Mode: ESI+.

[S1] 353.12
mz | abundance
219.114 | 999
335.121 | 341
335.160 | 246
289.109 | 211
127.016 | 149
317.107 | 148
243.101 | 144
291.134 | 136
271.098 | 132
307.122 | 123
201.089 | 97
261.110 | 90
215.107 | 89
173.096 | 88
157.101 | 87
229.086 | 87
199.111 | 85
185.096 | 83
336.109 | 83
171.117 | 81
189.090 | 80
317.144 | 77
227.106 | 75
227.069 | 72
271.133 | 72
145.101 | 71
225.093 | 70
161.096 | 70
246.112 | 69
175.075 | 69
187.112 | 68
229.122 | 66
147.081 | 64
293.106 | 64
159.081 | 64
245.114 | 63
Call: Reads as calcium adduct ion (CaC15H25N2O3S+). Retention 3.1 min.

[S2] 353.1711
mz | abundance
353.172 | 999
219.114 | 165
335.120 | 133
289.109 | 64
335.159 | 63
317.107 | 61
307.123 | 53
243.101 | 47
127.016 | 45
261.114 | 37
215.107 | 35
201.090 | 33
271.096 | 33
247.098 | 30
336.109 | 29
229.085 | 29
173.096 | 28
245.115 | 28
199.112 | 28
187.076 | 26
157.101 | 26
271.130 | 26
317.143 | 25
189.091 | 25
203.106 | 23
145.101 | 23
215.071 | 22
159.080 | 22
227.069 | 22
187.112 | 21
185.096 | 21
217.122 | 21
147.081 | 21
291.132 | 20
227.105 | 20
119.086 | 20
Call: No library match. Formula: undetermined. Small ions: 119.086 C9H11+. Retention 3.1 min.

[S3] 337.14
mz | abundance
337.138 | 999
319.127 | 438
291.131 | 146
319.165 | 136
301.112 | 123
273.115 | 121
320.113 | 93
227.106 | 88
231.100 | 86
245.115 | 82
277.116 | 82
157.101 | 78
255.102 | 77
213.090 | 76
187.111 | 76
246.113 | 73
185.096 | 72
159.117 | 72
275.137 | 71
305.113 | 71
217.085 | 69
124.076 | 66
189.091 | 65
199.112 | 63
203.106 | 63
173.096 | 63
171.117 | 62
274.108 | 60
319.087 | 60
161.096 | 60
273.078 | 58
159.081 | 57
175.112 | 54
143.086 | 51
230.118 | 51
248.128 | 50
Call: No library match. Formula: undetermined. Small ions: 159.117 C12H15+, 143.086 C11H11+, 124.076 C7H10NO+. Retention 3.1 min.

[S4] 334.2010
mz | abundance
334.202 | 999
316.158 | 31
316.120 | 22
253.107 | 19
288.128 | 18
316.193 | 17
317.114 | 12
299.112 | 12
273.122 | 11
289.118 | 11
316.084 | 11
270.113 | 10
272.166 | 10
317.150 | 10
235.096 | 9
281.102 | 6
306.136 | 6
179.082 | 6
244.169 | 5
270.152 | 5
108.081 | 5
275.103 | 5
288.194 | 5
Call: Likely metal adduct ion. Retention 3.1 min.

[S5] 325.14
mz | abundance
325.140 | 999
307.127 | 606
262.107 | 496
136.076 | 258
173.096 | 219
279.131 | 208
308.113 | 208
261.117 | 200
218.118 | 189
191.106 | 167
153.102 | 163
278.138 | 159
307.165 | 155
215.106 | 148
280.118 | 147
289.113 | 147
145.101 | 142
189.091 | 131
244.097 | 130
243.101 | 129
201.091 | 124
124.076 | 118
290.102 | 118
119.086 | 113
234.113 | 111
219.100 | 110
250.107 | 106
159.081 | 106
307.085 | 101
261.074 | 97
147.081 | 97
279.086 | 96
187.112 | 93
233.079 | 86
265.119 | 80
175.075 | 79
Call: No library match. Formula: undetermined. Small ions: 153.102 C8H13N2O+, 136.076 C8H10NO+, 124.076 C7H10NO+, 119.086 C9H11+. Retention 3.1 min.

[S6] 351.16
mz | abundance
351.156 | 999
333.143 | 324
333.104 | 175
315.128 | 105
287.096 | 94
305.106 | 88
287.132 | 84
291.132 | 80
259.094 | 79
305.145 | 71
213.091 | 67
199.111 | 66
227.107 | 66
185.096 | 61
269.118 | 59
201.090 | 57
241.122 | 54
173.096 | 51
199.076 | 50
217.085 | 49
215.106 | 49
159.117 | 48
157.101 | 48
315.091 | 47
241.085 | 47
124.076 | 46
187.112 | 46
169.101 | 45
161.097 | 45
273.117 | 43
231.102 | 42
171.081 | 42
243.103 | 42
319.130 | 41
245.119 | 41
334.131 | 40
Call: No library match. Formula: undetermined. Small ions: 169.101 C13H13+, 159.117 C12H15+, 124.076 C7H10NO+. Retention 3.1 min.

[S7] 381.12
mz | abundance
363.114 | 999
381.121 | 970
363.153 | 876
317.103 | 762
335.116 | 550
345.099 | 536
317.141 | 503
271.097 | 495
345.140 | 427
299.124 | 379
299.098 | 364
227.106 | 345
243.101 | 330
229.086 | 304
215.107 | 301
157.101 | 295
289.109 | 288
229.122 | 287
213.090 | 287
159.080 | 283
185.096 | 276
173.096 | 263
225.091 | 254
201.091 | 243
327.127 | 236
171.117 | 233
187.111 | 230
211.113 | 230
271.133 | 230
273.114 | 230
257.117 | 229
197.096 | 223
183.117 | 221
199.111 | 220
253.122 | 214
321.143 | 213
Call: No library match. Formula: undetermined. Small ions: 159.080 C11H11O+. Retention 3.1 min.

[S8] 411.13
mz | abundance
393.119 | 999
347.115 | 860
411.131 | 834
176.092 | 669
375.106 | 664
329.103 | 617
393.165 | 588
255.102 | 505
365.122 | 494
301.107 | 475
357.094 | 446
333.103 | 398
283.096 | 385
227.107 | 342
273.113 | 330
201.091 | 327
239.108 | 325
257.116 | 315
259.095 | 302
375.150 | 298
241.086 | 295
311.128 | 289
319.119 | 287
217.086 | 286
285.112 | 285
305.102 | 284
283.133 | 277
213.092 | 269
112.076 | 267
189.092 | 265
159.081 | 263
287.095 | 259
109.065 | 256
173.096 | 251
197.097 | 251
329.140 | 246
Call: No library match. Formula: undetermined. Small ions: 112.076 C6H10NO+, 109.065 C7H9O+. Retention 3.1 min.

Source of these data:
Source given for the study: environmental samples
Instrument: Q Exactive
Preparation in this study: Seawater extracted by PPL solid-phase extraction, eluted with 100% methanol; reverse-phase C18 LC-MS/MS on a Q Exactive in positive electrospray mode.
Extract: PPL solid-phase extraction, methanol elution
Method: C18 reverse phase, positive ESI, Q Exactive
Material: seawater dissolved organic matter
Latitude and longitude as deposited: 34.85 N, 121.49 W
Title: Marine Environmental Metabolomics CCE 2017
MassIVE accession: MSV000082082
